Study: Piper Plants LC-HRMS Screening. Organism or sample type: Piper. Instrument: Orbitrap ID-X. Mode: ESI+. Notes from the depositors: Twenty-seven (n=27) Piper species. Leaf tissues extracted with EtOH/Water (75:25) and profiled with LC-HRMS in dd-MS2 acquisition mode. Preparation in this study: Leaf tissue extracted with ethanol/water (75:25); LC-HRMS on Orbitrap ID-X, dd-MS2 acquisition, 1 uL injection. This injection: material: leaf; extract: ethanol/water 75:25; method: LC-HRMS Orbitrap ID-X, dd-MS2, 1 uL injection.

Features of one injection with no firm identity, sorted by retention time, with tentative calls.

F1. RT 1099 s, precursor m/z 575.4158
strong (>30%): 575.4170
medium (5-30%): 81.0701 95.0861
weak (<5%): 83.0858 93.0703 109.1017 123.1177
By mass alone: 93.0703 C7H9+, 83.0858 C6H11+, 81.0701 C6H9+.

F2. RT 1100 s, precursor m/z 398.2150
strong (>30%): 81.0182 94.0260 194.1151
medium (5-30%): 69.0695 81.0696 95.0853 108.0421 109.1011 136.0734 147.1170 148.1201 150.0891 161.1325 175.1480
By mass alone: 161.1325 C12H17+, 147.1170 C11H15+, 109.1011 C8H13+, 95.0853 C7H11+, 81.0696 C6H9+, 69.0695 C5H9+. Candidate ion formulas, none certain: C18H33NNaO7+ (88% of fragment height).

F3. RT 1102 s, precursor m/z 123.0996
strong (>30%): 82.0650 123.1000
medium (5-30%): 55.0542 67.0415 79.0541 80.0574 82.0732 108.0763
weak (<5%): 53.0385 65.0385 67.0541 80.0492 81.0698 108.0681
Not annotated.

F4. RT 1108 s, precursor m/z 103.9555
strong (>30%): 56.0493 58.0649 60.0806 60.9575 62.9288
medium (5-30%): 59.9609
No confident match or formula.

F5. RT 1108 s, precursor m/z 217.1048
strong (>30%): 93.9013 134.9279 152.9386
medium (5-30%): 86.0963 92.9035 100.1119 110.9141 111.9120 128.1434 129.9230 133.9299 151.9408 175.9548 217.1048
Likely inorganic or metal-containing ion.

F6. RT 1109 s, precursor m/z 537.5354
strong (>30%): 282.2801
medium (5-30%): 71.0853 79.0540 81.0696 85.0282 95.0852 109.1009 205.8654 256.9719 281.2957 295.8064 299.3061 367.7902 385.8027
C34H69N2O2+; most likely C34H68N2O2 as [M+H]+. No structure assigned.

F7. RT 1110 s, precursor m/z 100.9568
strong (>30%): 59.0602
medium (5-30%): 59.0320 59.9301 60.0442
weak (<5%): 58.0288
Unassigned.

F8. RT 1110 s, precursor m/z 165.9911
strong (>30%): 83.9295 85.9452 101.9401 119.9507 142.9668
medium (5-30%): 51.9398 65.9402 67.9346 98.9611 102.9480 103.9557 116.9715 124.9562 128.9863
Likely inorganic or metal-containing ion.

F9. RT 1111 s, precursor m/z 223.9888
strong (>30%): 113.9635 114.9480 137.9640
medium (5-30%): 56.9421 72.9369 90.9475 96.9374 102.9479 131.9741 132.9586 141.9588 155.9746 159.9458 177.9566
Likely inorganic or metal-containing ion.

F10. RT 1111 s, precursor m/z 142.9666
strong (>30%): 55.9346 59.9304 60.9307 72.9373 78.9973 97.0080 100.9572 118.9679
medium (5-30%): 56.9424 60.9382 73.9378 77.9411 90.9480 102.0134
Likely inorganic or metal-containing ion. This scan alone may not settle the call.

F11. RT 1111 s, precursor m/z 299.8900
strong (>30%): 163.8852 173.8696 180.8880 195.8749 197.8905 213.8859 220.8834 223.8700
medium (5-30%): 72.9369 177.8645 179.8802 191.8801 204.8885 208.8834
Likely inorganic or metal-containing ion.

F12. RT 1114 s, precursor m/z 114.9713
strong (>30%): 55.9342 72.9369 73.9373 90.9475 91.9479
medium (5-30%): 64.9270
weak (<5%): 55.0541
Likely inorganic or metal-containing ion.

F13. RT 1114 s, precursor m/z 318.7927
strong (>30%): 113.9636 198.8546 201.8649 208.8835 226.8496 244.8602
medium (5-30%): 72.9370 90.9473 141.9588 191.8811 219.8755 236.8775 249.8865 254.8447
Likely inorganic or metal-containing ion.

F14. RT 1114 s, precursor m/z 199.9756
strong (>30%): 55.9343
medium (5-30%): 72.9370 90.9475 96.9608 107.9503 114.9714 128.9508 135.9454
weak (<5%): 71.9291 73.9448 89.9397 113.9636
Likely inorganic or metal-containing ion.

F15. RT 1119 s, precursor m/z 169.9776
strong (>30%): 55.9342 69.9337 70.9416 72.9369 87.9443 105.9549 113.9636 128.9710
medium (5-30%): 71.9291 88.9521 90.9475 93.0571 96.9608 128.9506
Likely inorganic or metal-containing ion.
